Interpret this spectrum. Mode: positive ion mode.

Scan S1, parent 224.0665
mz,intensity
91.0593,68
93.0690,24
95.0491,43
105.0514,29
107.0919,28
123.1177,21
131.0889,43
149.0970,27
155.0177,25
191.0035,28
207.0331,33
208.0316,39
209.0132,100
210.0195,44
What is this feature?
Unassigned. Observed at 3.0 min.

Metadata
Organism or sample type: Mus musculus
MS platform: maXis
Health: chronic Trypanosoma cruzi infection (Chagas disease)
Material: heart tissue
Project: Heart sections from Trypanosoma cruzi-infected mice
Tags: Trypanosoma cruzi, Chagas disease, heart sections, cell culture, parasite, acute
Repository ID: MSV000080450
